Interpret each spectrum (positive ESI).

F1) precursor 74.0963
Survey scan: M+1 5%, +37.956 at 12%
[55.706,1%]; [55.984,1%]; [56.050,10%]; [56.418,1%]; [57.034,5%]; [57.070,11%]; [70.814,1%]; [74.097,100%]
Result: Composition C4H12N+; not identified further. tR 1012 s. CE 53.

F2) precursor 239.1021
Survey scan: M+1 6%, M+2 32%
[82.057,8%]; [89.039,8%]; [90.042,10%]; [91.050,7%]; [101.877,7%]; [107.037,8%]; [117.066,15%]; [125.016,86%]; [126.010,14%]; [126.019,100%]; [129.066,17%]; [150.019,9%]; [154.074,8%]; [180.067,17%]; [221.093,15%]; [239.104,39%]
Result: Composition C13H17ClNO+; not identified further. The selected precursor is its M+1 isotope peak. tR 1006 s. CE 53.

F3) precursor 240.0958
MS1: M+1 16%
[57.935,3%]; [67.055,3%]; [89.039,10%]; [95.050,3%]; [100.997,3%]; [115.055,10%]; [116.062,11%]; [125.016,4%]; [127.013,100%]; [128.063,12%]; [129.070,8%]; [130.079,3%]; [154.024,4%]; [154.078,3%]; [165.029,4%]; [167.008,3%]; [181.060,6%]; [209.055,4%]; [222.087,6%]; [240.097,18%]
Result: Composition C13H17ClNO+; not identified further. The selected precursor is its M+2 isotope peak. tR 1009 s. CE 53.

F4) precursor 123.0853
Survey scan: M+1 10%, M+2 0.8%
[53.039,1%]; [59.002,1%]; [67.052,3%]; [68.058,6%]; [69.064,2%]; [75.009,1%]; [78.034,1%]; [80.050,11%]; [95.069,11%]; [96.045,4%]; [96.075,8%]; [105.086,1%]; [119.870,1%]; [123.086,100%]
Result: Neutral losses: HCN to 96.075. tR 1005 s. CE 53.

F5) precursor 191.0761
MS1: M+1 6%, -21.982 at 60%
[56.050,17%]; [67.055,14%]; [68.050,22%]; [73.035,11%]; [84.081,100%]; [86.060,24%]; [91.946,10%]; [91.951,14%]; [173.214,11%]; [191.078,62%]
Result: Unassigned. tR 1010 s. CE 53.

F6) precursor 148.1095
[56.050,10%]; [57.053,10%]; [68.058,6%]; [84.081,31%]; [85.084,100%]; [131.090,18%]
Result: Unassigned. The spectrum may be mixed. tR 1010 s. CE 53.

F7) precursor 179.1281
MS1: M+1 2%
[55.935,13%]; [56.050,10%] = C3H6N+; [58.066,34%] = C3H8N+; [59.073,17%]; [67.055,24%] = C5H7+; [70.065,84%] = C4H8N+; [84.081,33%] = C5H10N+ (loss of C4H5N3); [96.081,25%] = C6H10N+ (loss of C3H5N3); [97.089,17%]; [102.969,9%]; [125.016,100%]; [136.022,14%]
Result: Best ion formula, uncertain: C9H15N4+. This spectrum alone may not be enough to confirm it. Confidence 0.63. tR 1006 s. CE 53.

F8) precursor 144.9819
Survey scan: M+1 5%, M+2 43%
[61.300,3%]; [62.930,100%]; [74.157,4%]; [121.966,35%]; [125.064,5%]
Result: Likely inorganic or metal-containing ion. This scan alone may not settle the call. Confidence 0.78. tR 1003 s. CE 53.

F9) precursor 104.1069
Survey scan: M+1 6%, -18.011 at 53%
[56.050,1%]; [58.066,30%] = C3H8N+ (loss of C2H6O); [59.073,2%]; [60.081,38%] = C3H10N+ (loss of C2H4O); [91.951,2%]; [104.107,100%] = C5H14NO+ precursor
Result: Tentatively Choline, C[N+](C)(C)CCO (C5H14NO, [M]+). Class: Organonitrogen compounds. Confidence 0.67. tR 1016 s. CE 53.
Ranked candidates for C5H14NO [M]+: 67% Choline, C[N+](C)(C)CCO; 33% not listed

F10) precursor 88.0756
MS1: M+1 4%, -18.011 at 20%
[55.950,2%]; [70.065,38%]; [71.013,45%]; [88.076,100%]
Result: Composition C4H10NO+; not identified further. May be an in-source fragment. tR 1016 s. CE 53.

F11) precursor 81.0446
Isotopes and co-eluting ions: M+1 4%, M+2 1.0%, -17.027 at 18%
[53.998,14%]; [54.034,100%] = C3H4N+ (loss of HCN); [62.941,4%]; [67.081,5%]; [70.044,5%]; [81.045,37%] = C4H5N2+ precursor
Result: Likely formula C4H4N2 ([M+H]+, ion C4H5N2+). Confidence 0.87. tR 1015 s. CE 53.
Ranked candidates for C4H4N2 [M+H]+: 29% Pyrimidine, c1cncnc1; 7% Pyridazine, c1ccnnc1; 7% Pyrazine, c1cnccn1; 57% not listed

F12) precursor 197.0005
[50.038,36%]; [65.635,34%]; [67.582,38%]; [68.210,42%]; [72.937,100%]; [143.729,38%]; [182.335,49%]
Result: Likely inorganic or metal-containing ion. This scan alone may not settle the call. Confidence 0.78. The spectrum may be mixed. tR 1003 s. CE 53.

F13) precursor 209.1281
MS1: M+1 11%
[52.959,5%]; [55.071,3%]; [56.050,20%] = C3H6N+; [67.055,11%] = C5H7+; [80.050,22%] = C5H6N+; [84.081,100%] = C5H10N+; [108.896,3%]; [122.843,4%]; [127.013,13%]; [130.087,10%] = C6H12NO2+ (*CCCCC(N)C(=O)O); [209.129,6%] = C11H17N2O2+ precursor
Result: [M]+ of C11H17N2O2, probably 2-amino-6-pyridin-1-ium-1-ylhexanoic acid, NC(CCCC[n+]1ccccc1)C(=O)O. Class: Carboxylic acids and derivatives. Confidence 0.72. tR 1006 s. CE 53.
Ranked candidates for C11H17N2O2 [M]+: 72% 2-amino-6-pyridin-1-ium-1-ylhexanoic acid, NC(CCCC[n+]1ccccc1)C(=O)O; 28% not listed

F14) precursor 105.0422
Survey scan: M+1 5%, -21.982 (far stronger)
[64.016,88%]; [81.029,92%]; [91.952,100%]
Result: Best ion formula, uncertain: C4H6N2Na+. tR 1006 s. CE 53.

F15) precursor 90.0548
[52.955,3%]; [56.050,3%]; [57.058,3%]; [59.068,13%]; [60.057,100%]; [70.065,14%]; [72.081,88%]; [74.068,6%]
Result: Composition C3H8NO2+; not identified further. The spectrum may be mixed. tR 1013 s. CE 53.

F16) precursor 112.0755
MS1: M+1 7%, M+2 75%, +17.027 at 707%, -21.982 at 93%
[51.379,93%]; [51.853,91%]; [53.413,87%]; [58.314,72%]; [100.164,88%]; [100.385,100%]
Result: Composition C6H10NO+; not identified further. This scan alone may not settle the call. Much of the strong signal is not assigned to this ion. tR 1016 s. CE 53.

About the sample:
Organism or sample type: Rattus norvegicus
Acquired on: Thermo Q Exactive Orbitrap
This injection: material: serum; time: 3 weeks treatment; health: control (group housed); treatment: vehicle (saline); chromatography: HILIC; SeQuant ZIC-HILIC (150 x 2.1mm,5um); group: Control
Dataset: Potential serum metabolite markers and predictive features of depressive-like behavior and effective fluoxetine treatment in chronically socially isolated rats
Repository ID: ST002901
